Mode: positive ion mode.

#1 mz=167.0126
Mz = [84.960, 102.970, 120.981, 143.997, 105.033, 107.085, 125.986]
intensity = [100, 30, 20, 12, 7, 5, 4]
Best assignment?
Reads as inorganic or metal-containing ion. A better scan would help confirm this. Estimated probability 0.78. Retention time: 1.5 min.

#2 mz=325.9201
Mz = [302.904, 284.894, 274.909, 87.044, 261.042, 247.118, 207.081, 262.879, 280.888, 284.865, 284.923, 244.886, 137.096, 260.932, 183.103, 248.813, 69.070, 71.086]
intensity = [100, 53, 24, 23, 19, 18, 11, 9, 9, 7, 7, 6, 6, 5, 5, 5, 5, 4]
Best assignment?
Reads as inorganic or metal-containing ion. Estimated probability 0.80. Retention time: 1.4 min.

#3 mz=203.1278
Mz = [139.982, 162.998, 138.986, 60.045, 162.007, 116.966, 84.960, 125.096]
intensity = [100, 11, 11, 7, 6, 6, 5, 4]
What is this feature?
Best ion formula, uncertain: C10H19O4+. A better scan would help confirm this. Much of the strong signal is not assigned to this ion. Retention time: 1.5 min.

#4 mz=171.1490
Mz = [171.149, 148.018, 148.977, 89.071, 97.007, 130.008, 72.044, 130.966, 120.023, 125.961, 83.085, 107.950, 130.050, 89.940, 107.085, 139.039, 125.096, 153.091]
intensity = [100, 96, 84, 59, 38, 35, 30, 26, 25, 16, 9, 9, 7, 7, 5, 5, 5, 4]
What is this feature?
Ion formula C9H19N2O+; adduct and structure open. A better scan would help confirm this. Much of the strong signal is not assigned to this ion. Retention time: 1.4 min.

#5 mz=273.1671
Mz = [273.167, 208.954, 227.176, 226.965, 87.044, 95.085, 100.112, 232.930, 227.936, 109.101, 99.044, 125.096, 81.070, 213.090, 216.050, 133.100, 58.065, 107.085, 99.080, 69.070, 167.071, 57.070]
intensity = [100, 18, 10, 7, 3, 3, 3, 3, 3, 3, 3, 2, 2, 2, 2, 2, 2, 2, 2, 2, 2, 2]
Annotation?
Best ion formula, uncertain: C12H26NaO5+. Another ion of the same compound would help confirm this. Retention time: 1.4 min.

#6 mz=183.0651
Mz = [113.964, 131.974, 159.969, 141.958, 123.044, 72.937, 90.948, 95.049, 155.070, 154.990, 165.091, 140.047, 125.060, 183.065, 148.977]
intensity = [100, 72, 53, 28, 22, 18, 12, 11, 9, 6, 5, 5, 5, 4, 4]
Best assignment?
C9H11O4+; most likely C9H10O4 as [M+H]+. No structure assigned. Much of the strong signal is not assigned to this ion. Retention time: 1.4 min.

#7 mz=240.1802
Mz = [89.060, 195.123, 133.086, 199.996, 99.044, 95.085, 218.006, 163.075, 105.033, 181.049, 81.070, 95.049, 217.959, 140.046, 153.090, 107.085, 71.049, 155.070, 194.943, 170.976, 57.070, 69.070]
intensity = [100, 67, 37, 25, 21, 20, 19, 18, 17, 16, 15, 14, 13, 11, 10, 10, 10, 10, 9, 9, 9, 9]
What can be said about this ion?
C10H26NO5+; most likely C10H22O5 as [M+NH4]+. No structure assigned. A better scan would help confirm this. Estimated probability 0.81. Retention time: 1.4 min.
Fragment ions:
195.123 C8H19O5+ (loss of C2H7N)
107.085 C8H11+ (loss of C2H15NO5)
99.044 C5H7O2+ (loss of C5H19NO3)
95.085 C7H11+ (loss of C3H15NO5)
95.049 C6H7O+ (loss of C4H19NO4)
89.060 C4H9O2+ (loss of C6H17NO3)
81.070 C6H9+ (loss of C4H17NO5)
71.049 C4H7O+ (loss of C6H19NO4)
69.070 C5H9+ (loss of C5H17NO5)
57.070 C4H9+ (loss of C6H17NO5)

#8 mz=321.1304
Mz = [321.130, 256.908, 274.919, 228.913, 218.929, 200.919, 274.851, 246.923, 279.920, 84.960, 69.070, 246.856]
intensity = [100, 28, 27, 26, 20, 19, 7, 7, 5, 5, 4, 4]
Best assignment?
Best ion formula, uncertain: C15H22NaO6+. A better scan would help confirm this. Retention time: 1.3 min.

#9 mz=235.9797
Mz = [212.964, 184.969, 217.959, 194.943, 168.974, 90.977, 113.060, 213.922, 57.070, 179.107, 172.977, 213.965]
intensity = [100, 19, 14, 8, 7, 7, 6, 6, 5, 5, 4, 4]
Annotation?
Reads as inorganic or metal-containing ion. Estimated probability 0.80. Retention time: 1.3 min.

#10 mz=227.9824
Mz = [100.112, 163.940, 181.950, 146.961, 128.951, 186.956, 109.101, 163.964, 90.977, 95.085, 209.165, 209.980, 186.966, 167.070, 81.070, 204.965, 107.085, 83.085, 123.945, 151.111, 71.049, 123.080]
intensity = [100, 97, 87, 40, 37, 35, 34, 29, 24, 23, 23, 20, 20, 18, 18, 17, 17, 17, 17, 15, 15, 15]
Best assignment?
Probably not a sample metabolite as such: iron adduct ion, FeC6H8N2O4+. Estimated probability 0.87. Retention time: 1.5 min.

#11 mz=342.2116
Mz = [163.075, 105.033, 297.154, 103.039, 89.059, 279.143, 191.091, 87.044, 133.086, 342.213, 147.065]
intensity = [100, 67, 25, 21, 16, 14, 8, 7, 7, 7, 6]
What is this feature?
C14H32NO8+; most likely C14H28O8 as [M+NH4]+. No structure assigned. A better scan would help confirm this. Estimated probability 0.90. Retention time: 1.4 min.
Fragment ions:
342.213 C14H32NO8+ precursor
297.154 C12H25O8+ (loss of C2H7N)
279.143 C12H23O7+ (loss of C2H9NO)
163.075 C10H11O2+ (loss of C4H21NO6)
147.065 C6H11O4+ (loss of C8H21NO4)
133.086 C6H13O3+
105.033 C7H5O+
103.039 C4H7O3+
89.059 C4H9O2+
87.044 C4H7O2+

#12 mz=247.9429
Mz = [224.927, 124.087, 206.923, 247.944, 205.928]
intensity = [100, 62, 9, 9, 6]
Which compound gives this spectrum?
Reads as inorganic or metal-containing ion. A better scan would help confirm this. Estimated probability 0.78. Retention time: 1.5 min.

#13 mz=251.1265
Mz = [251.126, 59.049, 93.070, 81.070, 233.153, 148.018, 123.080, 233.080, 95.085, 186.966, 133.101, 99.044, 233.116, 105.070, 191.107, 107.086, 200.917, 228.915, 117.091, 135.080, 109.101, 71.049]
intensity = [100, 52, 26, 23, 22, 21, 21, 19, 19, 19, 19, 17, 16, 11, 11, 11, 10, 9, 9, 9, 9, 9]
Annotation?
Neutral losses: H2O to 233.116. Small ions: 135.080 C9H11O+, 133.101 C10H13+, 123.080 C8H11O+, 117.091 C6H13O2+, 109.101 C8H13+, 107.086 C8H11+, 105.070 C8H9+, 99.044 C5H7O2+, 95.085 C7H11+, 93.070 C7H9+, 81.070 C6H9+, 71.049 C4H7O+, 59.049 C3H7O+. Retention time: 1.4 min.

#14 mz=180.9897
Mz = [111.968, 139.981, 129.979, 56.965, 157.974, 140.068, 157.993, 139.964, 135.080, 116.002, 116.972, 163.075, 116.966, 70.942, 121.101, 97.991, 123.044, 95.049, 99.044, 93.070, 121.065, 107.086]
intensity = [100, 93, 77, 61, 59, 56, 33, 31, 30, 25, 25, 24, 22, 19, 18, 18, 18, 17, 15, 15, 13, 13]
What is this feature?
Unassigned. Retention time: 1.5 min.

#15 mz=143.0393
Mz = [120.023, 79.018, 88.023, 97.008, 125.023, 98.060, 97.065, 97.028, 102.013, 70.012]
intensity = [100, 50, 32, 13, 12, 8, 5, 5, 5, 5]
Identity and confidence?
Small ions: 98.060 C5H8NO+, 97.065 C6H9O+. Retention time: 1.3 min.

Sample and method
MS platform: Q Exactive
Sample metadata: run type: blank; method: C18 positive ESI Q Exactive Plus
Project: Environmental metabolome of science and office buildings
Keywords: built environment
